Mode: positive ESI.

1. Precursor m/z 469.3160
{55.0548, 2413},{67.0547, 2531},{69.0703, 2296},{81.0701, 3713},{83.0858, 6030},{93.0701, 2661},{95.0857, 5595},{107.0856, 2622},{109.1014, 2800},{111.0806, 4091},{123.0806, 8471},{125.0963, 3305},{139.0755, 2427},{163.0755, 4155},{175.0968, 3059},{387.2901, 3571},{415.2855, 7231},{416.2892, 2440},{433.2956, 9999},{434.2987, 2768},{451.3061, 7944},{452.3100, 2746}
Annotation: Best ion formula, uncertain: C23H49O7S+. This scan alone may not settle the call. Confidence 0.52. RT 3.8 min.
Peaks: 55.0548 = C4H7+; 67.0547 = C5H7+; 69.0703 = C5H9+; 81.0701 = C6H9+; 83.0858 = C6H11+; 93.0701 = C7H9+; 95.0857 = C7H11+; 107.0856 = C8H11+; 109.1014 = C8H13+; 111.0806 = C7H11O+; 123.0806 = C8H11O+; 125.0963 = C8H13O+; 139.0755 = C8H11O2+; 163.0755 = C10H11O2+; 175.0968 = C8H15O4+; 415.2855 = C23H43O4S+ loss of 3 H2O

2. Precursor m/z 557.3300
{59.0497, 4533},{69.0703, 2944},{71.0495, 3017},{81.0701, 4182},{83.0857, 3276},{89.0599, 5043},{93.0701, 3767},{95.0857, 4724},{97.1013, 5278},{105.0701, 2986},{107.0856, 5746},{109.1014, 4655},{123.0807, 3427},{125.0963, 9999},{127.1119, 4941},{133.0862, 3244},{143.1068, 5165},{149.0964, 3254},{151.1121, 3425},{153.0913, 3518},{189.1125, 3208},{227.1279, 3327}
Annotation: Best ion formula, uncertain: C29H49O10+. Another ion of the same compound would help confirm this. Confidence 0.55. RT 3.7 min.
Peaks: 59.0497 = C3H7O+; 69.0703 = C5H9+; 71.0495 = C4H7O+; 81.0701 = C6H9+; 83.0857 = C6H11+; 89.0599 = C4H9O2+; 93.0701 = C7H9+; 95.0857 = C7H11+; 97.1013 = C7H13+; 105.0701 = C8H9+; 107.0856 = C8H11+; 109.1014 = C8H13+; 123.0807 = C8H11O+; 125.0963 = C8H13O+; 127.1119 = C8H15O+; 133.0862 = C6H13O3+; 143.1068 = C8H15O2+; 149.0964 = C10H13O+; 151.1121 = C10H15O+; 153.0913 = C9H13O2+; 189.1125 = C9H17O4+; 227.1279 = C12H19O4+

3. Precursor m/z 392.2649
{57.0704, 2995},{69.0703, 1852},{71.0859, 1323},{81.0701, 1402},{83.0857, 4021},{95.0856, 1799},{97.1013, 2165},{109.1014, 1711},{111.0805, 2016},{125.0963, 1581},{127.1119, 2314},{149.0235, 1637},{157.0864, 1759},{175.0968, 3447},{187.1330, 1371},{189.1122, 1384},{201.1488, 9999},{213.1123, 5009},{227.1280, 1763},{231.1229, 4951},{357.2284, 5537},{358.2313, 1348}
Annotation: Best ion formula, uncertain: C19H38NO7+. RT 3.6 min.
Peaks: 57.0704 = C4H9+; 69.0703 = C5H9+; 71.0859 = C5H11+; 81.0701 = C6H9+; 83.0857 = C6H11+; 95.0856 = C7H11+; 97.1013 = C7H13+; 109.1014 = C8H13+; 111.0805 = C7H11O+; 125.0963 = C8H13O+; 127.1119 = C8H15O+; 149.0235 = C8H5O3+; 157.0864 = C8H13O3+; 175.0968 = C8H15O4+; 187.1330 = C10H19O3+; 189.1122 = C9H17O4+; 201.1488 = C11H21O3+ loss of C8H17NO4; 213.1123 = C11H17O4+ loss of C8H21NO3; 231.1229 = C11H19O5+ loss of C8H19NO2; 357.2284 = C19H33O6+ loss of H2O + NH3

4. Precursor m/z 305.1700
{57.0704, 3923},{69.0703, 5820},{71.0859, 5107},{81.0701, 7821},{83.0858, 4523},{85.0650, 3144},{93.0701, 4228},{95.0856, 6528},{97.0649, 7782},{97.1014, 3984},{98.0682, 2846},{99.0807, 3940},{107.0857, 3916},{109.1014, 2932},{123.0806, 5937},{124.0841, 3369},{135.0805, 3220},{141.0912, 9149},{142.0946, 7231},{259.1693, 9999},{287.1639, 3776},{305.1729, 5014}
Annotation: Fragments with one fitting formula: 109.1014 C8H13+, 107.0857 C8H11+, 97.1014 C7H13+, 95.0856 C7H11+, 93.0701 C7H9+, 83.0858 C6H11+, 81.0701 C6H9+, 71.0859 C5H11+, 69.0703 C5H9+, 57.0704 C4H9+. RT 3.7 min.

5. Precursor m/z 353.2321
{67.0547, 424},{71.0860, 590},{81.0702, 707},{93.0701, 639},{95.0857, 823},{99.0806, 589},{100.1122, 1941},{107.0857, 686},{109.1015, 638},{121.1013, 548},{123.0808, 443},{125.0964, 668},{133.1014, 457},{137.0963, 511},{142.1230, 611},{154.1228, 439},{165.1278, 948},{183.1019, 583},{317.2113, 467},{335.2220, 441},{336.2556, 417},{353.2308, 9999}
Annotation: Best ion formula, uncertain: C20H33O5+. Confidence 0.74. RT 3.7 min.
Peaks: 67.0547 = C5H7+; 71.0860 = C5H11+; 81.0702 = C6H9+; 93.0701 = C7H9+; 95.0857 = C7H11+; 99.0806 = C6H11O+; 107.0857 = C8H11+; 109.1015 = C8H13+; 121.1013 = C9H13+; 123.0808 = C8H11O+; 125.0964 = C8H13O+; 133.1014 = C10H13+; 137.0963 = C9H13O+; 165.1278 = C11H17O+ loss of C9H16O4; 183.1019 = C10H15O3+ loss of C10H18O2; 317.2113 = C20H29O3+ loss of 2 H2O; 335.2220 = C20H31O4+ loss of H2O; 353.2308 = C20H33O5+ precursor

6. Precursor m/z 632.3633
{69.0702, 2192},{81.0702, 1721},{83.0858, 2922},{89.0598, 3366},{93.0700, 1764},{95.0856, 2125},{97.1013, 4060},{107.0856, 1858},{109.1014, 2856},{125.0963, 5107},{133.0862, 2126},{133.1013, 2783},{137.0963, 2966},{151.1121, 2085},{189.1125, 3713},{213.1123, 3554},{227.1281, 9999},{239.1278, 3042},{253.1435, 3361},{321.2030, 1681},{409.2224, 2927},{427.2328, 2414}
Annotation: Fragments with one fitting formula: 133.1013 C10H13+, 109.1014 C8H13+, 107.0856 C8H11+, 97.1013 C7H13+, 95.0856 C7H11+, 93.0700 C7H9+, 89.0598 C4H9O2+, 83.0858 C6H11+, 81.0702 C6H9+, 69.0702 C5H9+. Possible markers: 89.0598 (polyethylene glycol unit). Tentative formulas, best first: C31H54NO12+, score 0.15. RT 3.7 min.

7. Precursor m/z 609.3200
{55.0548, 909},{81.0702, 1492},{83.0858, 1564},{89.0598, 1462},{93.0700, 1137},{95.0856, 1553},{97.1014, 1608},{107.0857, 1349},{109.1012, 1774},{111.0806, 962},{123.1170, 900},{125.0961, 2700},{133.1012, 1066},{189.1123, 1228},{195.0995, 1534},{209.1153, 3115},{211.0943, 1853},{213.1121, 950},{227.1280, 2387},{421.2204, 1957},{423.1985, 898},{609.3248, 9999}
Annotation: Best ion formula, uncertain: C30H50NaO11+. RT 3.7 min.
Peaks: 55.0548 = C4H7+; 81.0702 = C6H9+; 83.0858 = C6H11+; 89.0598 = C4H9O2+; 93.0700 = C7H9+; 95.0856 = C7H11+; 97.1014 = C7H13+; 107.0857 = C8H11+; 109.1012 = C8H13+; 111.0806 = C7H11O+; 123.1170 = C9H15+; 125.0961 = C8H13O+; 133.1012 = C10H13+; 189.1123 = C9H17O4+; 195.0995 = C9H16NaO3+; 209.1153 = C10H18NaO3+; 211.0943 = C9H16NaO4+; 213.1121 = C11H17O4+; 227.1280 = C12H19O4+; 423.1985 = C20H32NaO8+ loss of C10H18O3; 609.3248 = C30H50NaO11+ precursor

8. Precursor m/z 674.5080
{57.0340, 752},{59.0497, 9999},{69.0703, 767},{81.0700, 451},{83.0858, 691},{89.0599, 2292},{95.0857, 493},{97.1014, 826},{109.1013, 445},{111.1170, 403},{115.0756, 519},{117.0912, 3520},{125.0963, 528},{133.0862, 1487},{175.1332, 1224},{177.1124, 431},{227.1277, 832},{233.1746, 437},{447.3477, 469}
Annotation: Likely PPG (11), CC(O)COC(C)COC(C)COC(C)COC(C)COC(C)COC(C)COC(C)COC(C)COC(C)COC(C)CO (C33H68O12, [M+NH4]+). Confidence 0.87. RT 3.7 min.
Chance of each structure for C33H68O12 [M+NH4]+: PPG (11), CC(O)COC(C)COC(C)COC(C)COC(C)COC(C)COC(C)COC(C)COC(C)COC(C)COC(C)CO, p=87%; not listed, p=13%
Peaks: 57.0340 = C3H5O+; 59.0497 = C3H7O+; 69.0703 = C5H9+; 81.0700 = C6H9+; 83.0858 = C6H11+; 89.0599 = C4H9O2+; 95.0857 = C7H11+; 97.1014 = C7H13+; 109.1013 = C8H13+; 111.1170 = C8H15+; 115.0756 = C6H11O2+; 117.0912 = C6H13O2+; 125.0963 = C8H13O+; 133.0862 = C6H13O3+; 175.1332 = C9H19O3+; 177.1124 = C8H17O4+; 227.1277 = C12H19O4+; 233.1746 = C12H25O4+

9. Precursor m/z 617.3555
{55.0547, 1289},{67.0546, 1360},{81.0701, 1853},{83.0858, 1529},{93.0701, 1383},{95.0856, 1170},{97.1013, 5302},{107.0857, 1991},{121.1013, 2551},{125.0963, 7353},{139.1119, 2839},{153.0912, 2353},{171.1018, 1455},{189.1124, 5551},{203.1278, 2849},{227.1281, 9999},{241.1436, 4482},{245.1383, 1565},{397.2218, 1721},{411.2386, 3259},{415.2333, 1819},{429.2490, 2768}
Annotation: Best ion formula, uncertain: C31H53O12+. RT 3.7 min.
Peaks: 55.0547 = C4H7+; 67.0546 = C5H7+; 81.0701 = C6H9+; 83.0858 = C6H11+; 93.0701 = C7H9+; 95.0856 = C7H11+; 97.1013 = C7H13+; 107.0857 = C8H11+; 121.1013 = C9H13+; 125.0963 = C8H13O+; 139.1119 = C9H15O+; 153.0912 = C9H13O2+; 171.1018 = C9H15O3+; 189.1124 = C9H17O4+; 203.1278 = C10H19O4+; 227.1281 = C12H19O4+; 241.1436 = C13H21O4+; 245.1383 = C12H21O5+; 397.2218 = C21H33O7+; 411.2386 = C22H35O7+; 415.2333 = C21H35O8+; 429.2490 = C22H37O8+ loss of C9H16O4

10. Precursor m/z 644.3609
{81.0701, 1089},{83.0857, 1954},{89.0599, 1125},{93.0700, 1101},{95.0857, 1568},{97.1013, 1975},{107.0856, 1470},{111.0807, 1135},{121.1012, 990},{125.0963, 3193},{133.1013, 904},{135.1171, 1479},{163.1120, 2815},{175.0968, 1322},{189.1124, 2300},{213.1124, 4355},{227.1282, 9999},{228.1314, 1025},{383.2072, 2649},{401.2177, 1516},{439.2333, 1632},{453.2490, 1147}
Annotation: Fragments with one fitting formula: 135.1171 C10H15+, 133.1013 C10H13+, 121.1012 C9H13+, 107.0856 C8H11+, 97.1013 C7H13+, 95.0857 C7H11+, 93.0700 C7H9+, 89.0599 C4H9O2+, 83.0857 C6H11+, 81.0701 C6H9+. Tentative formulas, best first: C32H54NO12+, score 0.09. RT 3.7 min.

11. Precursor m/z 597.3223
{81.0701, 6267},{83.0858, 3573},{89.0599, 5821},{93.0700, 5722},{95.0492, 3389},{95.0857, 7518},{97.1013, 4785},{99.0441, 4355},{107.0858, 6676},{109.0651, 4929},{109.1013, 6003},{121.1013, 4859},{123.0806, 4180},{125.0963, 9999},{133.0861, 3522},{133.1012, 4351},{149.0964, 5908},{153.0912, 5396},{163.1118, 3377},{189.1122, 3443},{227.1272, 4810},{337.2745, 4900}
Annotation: Best ion formula, uncertain: C29H50NaO11+. This scan alone may not settle the call. Confidence 0.69. RT 3.7 min.
Peaks: 81.0701 = C6H9+; 83.0858 = C6H11+; 89.0599 = C4H9O2+; 93.0700 = C7H9+; 95.0492 = C6H7O+; 95.0857 = C7H11+; 97.1013 = C7H13+; 99.0441 = C5H7O2+; 107.0858 = C8H11+; 109.0651 = C7H9O+; 109.1013 = C8H13+; 121.1013 = C9H13+; 123.0806 = C8H11O+; 125.0963 = C8H13O+; 133.0861 = C6H13O3+; 133.1012 = C10H13+; 149.0964 = C10H13O+; 153.0912 = C9H13O2+; 163.1118 = C11H15O+; 189.1122 = C9H17O4+; 337.2745 = C21H37O3+

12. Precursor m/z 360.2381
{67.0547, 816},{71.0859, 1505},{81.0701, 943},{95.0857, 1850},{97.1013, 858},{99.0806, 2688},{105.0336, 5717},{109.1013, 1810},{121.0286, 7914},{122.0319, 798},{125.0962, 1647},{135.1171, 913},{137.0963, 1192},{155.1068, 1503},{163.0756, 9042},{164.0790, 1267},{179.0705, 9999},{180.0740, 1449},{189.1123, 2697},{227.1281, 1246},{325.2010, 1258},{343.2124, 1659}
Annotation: Best ion formula, uncertain: C18H34NO6+. Confidence 0.57. RT 3.6 min.
Peaks: 67.0547 = C5H7+; 71.0859 = C5H11+; 81.0701 = C6H9+; 95.0857 = C7H11+; 97.1013 = C7H13+; 99.0806 = C6H11O+; 105.0336 = C7H5O+; 109.1013 = C8H13+; 121.0286 = C7H5O2+; 125.0962 = C8H13O+; 135.1171 = C10H15+; 137.0963 = C9H13O+; 155.1068 = C9H15O2+; 163.0756 = C10H11O2+ loss of C8H23NO4; 179.0705 = C10H11O3+ loss of C8H23NO3; 189.1123 = C9H17O4+ loss of C9H17NO2; 227.1281 = C12H19O4+ loss of C6H15NO2; 325.2010 = C18H29O5+ loss of H2O + NH3; 343.2124 = C18H31O6+ loss of NH3

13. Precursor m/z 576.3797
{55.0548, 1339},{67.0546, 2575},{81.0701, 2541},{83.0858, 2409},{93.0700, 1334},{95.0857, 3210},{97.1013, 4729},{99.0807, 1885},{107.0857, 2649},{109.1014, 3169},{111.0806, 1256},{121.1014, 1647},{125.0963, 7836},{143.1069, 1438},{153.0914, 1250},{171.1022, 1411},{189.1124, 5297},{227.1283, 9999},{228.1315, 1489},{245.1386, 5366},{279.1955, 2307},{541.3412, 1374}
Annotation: Neutral losses: H2O + NH3 to 541.3412. Fragments with one fitting formula: 171.1022 C9H15O3+, 121.1014 C9H13+, 109.1014 C8H13+, 107.0857 C8H11+, 97.1013 C7H13+, 95.0857 C7H11+, 93.0700 C7H9+, 83.0858 C6H11+, 81.0701 C6H9+, 67.0546 C5H7+, 55.0548 C4H7+. RT 3.8 min.

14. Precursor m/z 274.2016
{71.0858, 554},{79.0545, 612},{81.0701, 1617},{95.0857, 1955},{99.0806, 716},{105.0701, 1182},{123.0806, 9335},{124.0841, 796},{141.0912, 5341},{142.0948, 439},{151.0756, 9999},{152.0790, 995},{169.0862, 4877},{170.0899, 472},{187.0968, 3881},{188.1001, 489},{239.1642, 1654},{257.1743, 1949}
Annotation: Ion C14H28NO4+, likely [M+NH4]+ of C14H24O4; structure open. Confidence 0.99. RT 3.7 min.
Peaks: 71.0858 = C5H11+; 79.0545 = C6H7+ loss of C8H21NO4; 81.0701 = C6H9+ loss of C8H19NO4; 95.0857 = C7H11+ loss of C7H17NO4; 99.0806 = C6H11O+ loss of C8H17NO3; 105.0701 = C8H9+ loss of C6H19NO4; 123.0806 = C8H11O+ loss of C6H17NO3; 141.0912 = C8H13O2+ loss of C6H15NO2; 187.0968 = C9H15O4+ loss of C5H13N; 239.1642 = C14H23O3+ loss of H2O + NH3; 257.1743 = C14H25O4+ loss of NH3

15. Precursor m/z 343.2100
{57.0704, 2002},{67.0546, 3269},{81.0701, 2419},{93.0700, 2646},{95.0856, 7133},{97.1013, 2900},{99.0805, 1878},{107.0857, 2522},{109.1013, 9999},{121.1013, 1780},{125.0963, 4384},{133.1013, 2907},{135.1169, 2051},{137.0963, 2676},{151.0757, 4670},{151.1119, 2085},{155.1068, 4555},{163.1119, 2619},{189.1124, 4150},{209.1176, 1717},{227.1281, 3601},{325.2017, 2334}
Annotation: Ion C18H31O6+, likely [M+H]+ of C18H30O6; structure open. Confidence 0.86. RT 3.7 min.
Peaks: 57.0704 = C4H9+; 67.0546 = C5H7+; 81.0701 = C6H9+; 93.0700 = C7H9+; 95.0856 = C7H11+; 97.1013 = C7H13+; 99.0805 = C6H11O+; 107.0857 = C8H11+; 109.1013 = C8H13+; 121.1013 = C9H13+; 125.0963 = C8H13O+; 133.1013 = C10H13+; 135.1169 = C10H15+; 137.0963 = C9H13O+; 151.0757 = C9H11O2+ loss of C9H20O4; 151.1119 = C10H15O+ loss of C8H16O5; 155.1068 = C9H15O2+ loss of C9H16O4; 163.1119 = C11H15O+ loss of C7H16O5; 189.1124 = C9H17O4+ loss of C9H14O2; 209.1176 = C12H17O3+ loss of C6H14O3; 227.1281 = C12H19O4+ loss of C6H12O2; 325.2017 = C18H29O5+ loss of H2O

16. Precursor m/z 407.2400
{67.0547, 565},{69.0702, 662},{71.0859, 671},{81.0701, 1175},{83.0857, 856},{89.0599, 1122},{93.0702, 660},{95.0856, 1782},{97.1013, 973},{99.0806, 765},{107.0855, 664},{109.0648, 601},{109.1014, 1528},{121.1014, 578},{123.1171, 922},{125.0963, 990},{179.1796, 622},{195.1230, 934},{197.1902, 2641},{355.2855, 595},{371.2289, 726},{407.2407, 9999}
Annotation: Best ion formula, uncertain: C21H36NaO6+. Confidence 0.64. RT 3.7 min.
Peaks: 67.0547 = C5H7+; 69.0702 = C5H9+; 71.0859 = C5H11+; 81.0701 = C6H9+; 83.0857 = C6H11+; 93.0702 = C7H9+; 95.0856 = C7H11+; 97.1013 = C7H13+; 99.0806 = C6H11O+; 107.0855 = C8H11+; 109.0648 = C7H9O+; 109.1014 = C8H13+; 121.1014 = C9H13+; 123.1171 = C9H15+; 125.0963 = C8H13O+; 179.1796 = C13H23+; 195.1230 = C8H19O5+; 197.1902 = C13H25O+; 407.2407 = C21H36NaO6+ precursor

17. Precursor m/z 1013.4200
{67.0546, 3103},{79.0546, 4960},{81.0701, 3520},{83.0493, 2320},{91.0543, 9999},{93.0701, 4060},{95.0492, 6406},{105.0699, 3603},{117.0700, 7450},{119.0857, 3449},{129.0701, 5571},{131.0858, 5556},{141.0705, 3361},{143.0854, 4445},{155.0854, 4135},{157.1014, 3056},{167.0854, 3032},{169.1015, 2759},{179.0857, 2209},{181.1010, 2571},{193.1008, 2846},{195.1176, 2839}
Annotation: Fragments with one fitting formula: 169.1015 C13H13+, 157.1014 C12H13+, 155.0854 C12H11+, 143.0854 C11H11+, 141.0705 C11H9+, 131.0858 C10H11+, 129.0701 C10H9+, 119.0857 C9H11+, 117.0700 C9H9+, 105.0699 C8H9+, 93.0701 C7H9+, 91.0543 C7H7+, 81.0701 C6H9+, 79.0546 C6H7+, 67.0546 C5H7+. Possible markers: 91.0543 (benzyl or tropylium). RT 3.7 min.

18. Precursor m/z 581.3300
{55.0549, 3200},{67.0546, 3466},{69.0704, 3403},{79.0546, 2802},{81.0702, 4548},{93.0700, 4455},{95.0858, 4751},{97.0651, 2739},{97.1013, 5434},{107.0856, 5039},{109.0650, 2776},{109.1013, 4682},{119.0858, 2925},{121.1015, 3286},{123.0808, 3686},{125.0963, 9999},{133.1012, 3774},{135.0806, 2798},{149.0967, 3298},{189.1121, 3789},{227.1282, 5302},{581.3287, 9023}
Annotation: Best ion formula, uncertain: C29H50NaO10+. Another ion of the same compound would help confirm this. Confidence 0.54. RT 3.8 min.
Peaks: 55.0549 = C4H7+; 67.0546 = C5H7+; 69.0704 = C5H9+; 79.0546 = C6H7+; 81.0702 = C6H9+; 93.0700 = C7H9+; 95.0858 = C7H11+; 97.0651 = C6H9O+; 97.1013 = C7H13+; 107.0856 = C8H11+; 109.0650 = C7H9O+; 109.1013 = C8H13+; 119.0858 = C9H11+; 121.1015 = C9H13+; 123.0808 = C8H11O+; 125.0963 = C8H13O+; 133.1012 = C10H13+; 135.0806 = C9H11O+; 149.0967 = C10H13O+; 189.1121 = C9H17O4+; 227.1282 = C12H19O4+; 581.3287 = C29H50NaO10+ precursor

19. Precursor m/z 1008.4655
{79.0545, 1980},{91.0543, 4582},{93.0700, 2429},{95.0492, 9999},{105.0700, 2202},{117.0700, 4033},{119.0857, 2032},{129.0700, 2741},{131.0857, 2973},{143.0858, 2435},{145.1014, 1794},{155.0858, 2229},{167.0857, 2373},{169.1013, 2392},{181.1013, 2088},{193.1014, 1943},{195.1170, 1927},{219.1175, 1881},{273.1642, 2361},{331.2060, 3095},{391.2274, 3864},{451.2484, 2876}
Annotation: Fragments with one fitting formula: 169.1013 C13H13+, 155.0858 C12H11+, 145.1014 C11H13+, 143.0858 C11H11+, 131.0857 C10H11+, 129.0700 C10H9+, 119.0857 C9H11+, 117.0700 C9H9+, 105.0700 C8H9+, 93.0700 C7H9+, 91.0543 C7H7+, 79.0545 C6H7+. Possible markers: 91.0543 (benzyl or tropylium). RT 3.7 min.

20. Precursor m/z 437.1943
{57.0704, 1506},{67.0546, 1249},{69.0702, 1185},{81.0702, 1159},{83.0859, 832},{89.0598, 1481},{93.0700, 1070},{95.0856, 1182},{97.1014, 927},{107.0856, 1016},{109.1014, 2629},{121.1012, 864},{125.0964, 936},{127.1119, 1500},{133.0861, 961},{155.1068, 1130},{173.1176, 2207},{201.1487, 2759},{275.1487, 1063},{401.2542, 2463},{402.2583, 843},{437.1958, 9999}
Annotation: Ion C21H34KO7+, likely [M+K]+ of C21H34O7; structure open. This scan alone may not settle the call. Confidence 0.75. RT 3.6 min.
Peaks: 57.0704 = C4H9+; 67.0546 = C5H7+; 69.0702 = C5H9+; 81.0702 = C6H9+; 83.0859 = C6H11+; 89.0598 = C4H9O2+; 93.0700 = C7H9+; 95.0856 = C7H11+; 97.1014 = C7H13+; 107.0856 = C8H11+; 109.1014 = C8H13+; 121.1012 = C9H13+; 125.0964 = C8H13O+; 127.1119 = C8H15O+; 133.0861 = C6H13O3+; 155.1068 = C9H15O2+; 173.1176 = C9H17O3+; 201.1487 = C11H21O3+; 275.1487 = C13H23O6+ loss of C8H11KO; 437.1958 = C21H34KO7+ precursor

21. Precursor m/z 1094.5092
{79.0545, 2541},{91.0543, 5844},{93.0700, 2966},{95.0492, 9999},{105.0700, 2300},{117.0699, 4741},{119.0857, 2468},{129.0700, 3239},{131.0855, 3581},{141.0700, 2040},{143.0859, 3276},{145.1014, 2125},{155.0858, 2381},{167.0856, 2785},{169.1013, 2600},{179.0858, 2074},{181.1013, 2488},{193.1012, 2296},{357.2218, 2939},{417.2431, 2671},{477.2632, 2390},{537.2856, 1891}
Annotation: Fragments with one fitting formula: 169.1013 C13H13+, 155.0858 C12H11+, 145.1014 C11H13+, 143.0859 C11H11+, 141.0700 C11H9+, 131.0855 C10H11+, 129.0700 C10H9+, 119.0857 C9H11+, 117.0699 C9H9+, 105.0700 C8H9+, 93.0700 C7H9+, 91.0543 C7H7+, 79.0545 C6H7+. Possible markers: 91.0543 (benzyl or tropylium). RT 3.8 min.

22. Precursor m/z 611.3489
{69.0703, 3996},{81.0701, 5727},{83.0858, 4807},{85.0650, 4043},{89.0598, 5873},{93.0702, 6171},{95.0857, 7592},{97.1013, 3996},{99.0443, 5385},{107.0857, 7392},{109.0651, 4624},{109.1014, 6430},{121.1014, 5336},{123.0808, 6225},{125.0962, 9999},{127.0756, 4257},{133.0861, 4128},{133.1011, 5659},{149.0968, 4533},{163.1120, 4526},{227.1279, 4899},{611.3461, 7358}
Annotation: Fragments with one fitting formula: 149.0968 C10H13O+, 133.1011 C10H13+, 121.1014 C9H13+, 109.1014 C8H13+, 107.0857 C8H11+, 97.1013 C7H13+, 95.0857 C7H11+, 93.0702 C7H9+, 89.0598 C4H9O2+, 83.0858 C6H11+, 81.0701 C6H9+, 69.0703 C5H9+. Possible markers: 89.0598 (polyethylene glycol unit). RT 3.7 min.

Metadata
Species: Homo sapiens
Acquired on: Q Exactive
Method: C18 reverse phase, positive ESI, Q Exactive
Material: arm skin swab
Time: day 3
Extract: ethanol-water (9:1)
